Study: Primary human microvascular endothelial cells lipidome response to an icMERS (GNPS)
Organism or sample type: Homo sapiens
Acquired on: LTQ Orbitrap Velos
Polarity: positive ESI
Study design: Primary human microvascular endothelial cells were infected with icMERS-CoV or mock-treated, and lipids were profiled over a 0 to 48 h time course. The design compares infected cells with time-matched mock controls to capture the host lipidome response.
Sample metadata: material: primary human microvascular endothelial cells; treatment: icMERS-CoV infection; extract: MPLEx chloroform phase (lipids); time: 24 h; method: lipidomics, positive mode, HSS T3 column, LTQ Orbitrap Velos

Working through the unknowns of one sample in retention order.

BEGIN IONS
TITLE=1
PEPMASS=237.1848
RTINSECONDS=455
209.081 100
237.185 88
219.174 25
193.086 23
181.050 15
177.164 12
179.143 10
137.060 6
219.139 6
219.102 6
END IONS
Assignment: Mass differences fit H2O to 219.174, C2H4O2 to 177.164. C15H25O2+; most likely C15H24O2 as [M+H]+. No structure assigned.

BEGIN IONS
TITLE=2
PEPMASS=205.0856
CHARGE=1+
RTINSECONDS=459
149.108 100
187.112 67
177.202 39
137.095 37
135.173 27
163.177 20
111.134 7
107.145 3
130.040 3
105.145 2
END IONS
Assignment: Ion formula probably C12H13O3+. A better scan would help confirm this. Much of the strong signal is not assigned to this ion.

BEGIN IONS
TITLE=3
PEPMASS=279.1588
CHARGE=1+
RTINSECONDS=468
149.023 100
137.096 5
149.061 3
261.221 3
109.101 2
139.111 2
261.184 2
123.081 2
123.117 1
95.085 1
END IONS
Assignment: C16H23O4+; most likely C16H22O4 as [M+H]+. No structure assigned. Class: Benzene and substituted derivatives.
Candidates for C16H22O4 [M+H]+, with the chance of each: Dibutyl phthalate, CCCCOC(=O)c1ccccc1C(=O)OCCCC, p=30% | Diisobutyl phthalate, CC(C)COC(=O)c1ccccc1C(=O)OCC(C)C, p=7% | MEHP, CCCCC(CC)COC(=O)c1ccccc1C(=O)O, p=5% | none of these, p=58%

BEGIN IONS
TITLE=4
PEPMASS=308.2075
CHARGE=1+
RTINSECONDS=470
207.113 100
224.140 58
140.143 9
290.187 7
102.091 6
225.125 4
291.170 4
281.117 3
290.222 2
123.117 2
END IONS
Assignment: Low-mass fragments fit 140.143 C9H18N+, 102.091 C5H12NO+.

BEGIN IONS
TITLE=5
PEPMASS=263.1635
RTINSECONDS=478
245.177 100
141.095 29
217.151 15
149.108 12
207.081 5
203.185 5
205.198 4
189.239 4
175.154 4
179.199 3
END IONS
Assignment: Ion formula C16H23O3+; adduct and structure open. A better scan would help confirm this. Much of the strong signal is not assigned to this ion.

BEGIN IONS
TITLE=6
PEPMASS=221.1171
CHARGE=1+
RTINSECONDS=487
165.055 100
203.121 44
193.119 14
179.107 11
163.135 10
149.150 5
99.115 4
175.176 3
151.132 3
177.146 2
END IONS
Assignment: Mass differences fit C2H2O to 179.107, C4H8 to 165.055. Ion formula probably C13H17O3+.

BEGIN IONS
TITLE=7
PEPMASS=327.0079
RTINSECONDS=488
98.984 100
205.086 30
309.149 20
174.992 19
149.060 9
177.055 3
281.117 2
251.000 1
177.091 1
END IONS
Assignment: Ion formula probably C9H19Cl3O4P+.
Candidates for C9H18Cl3O4P [M+H]+, with the chance of each: Tris(2-chloropropyl) phosphate, CC(Cl)COP(=O)(OCC(C)Cl)OCC(C)Cl, p=36% | Tris(1-chloro-2-propyl)phosphate, CC(CCl)OP(=O)(OC(C)CCl)OC(C)CCl, p=17% | bis(1-chloropropan-2-yl) 2-chloropropyl phosphate, CC(Cl)COP(=O)(OC(C)CCl)OC(C)CCl, p=6% | 1-chloropropan-2-yl bis(2-chloropropyl) phosphate, CC(Cl)COP(=O)(OCC(C)Cl)OC(C)CCl, p=4% | Tris(3-chloropropyl) phosphate, O=P(OCCCCl)(OCCCCl)OCCCCl, p=4% | none of these, p=33%

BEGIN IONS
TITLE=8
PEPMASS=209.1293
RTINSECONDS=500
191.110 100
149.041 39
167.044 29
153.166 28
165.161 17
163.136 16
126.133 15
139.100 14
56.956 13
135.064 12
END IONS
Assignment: Ion formula probably C11H17N2O2+. A better scan would help confirm this. Much of the strong signal is not assigned to this ion.

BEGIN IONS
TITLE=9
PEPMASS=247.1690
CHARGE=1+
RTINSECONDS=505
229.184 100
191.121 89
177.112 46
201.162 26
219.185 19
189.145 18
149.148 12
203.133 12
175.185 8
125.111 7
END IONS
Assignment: Ion formula C16H23O2+; adduct and structure open. A better scan would help confirm this. Much of the strong signal is not assigned to this ion.

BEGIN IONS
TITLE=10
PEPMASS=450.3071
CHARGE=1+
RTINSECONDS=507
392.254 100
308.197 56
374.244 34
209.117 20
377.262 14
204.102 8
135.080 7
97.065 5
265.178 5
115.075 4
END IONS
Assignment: Low-mass fragments fit 135.080 C9H11O+.

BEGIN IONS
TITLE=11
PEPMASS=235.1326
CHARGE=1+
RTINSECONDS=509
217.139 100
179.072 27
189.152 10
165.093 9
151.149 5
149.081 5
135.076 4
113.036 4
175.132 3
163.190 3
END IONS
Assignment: Ion formula C14H19O3+; adduct and structure open. A better scan would help confirm this. Much of the strong signal is not assigned to this ion.

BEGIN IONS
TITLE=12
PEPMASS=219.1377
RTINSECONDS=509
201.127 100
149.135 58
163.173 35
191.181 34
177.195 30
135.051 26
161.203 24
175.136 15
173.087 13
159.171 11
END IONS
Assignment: Mass differences fit H2O to 201.127. Ion formula probably C14H19O2+. Much of the strong signal is not assigned to this ion.

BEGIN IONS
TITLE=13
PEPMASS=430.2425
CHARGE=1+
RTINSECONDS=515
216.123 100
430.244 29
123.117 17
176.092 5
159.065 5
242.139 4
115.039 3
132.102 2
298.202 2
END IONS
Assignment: [M+H]+ of C21H35NO8, probably COC(=O)CCC(=O)OCCN1C(C)(C)CC(OC(=O)CCC(=O)OC)CC1(C)C. Class: Carboxylic acids and derivatives.
Candidates for C21H35NO8 [M+H]+, with the chance of each: COC(=O)CCC(=O)OCCN1C(C)(C)CC(OC(=O)CCC(=O)OC)CC1(C)C, p=76% | none of these, p=24%

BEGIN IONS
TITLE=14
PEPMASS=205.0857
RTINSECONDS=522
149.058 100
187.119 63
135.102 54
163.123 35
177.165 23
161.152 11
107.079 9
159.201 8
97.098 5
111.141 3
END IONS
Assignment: Ion formula probably C12H13O3+. A better scan would help confirm this. Much of the strong signal is not assigned to this ion.

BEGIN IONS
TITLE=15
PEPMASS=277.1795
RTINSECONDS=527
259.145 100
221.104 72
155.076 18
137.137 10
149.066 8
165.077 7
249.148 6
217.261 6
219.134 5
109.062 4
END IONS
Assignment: Ion formula C17H25O3+; adduct and structure open. A better scan would help confirm this. Much of the strong signal is not assigned to this ion.
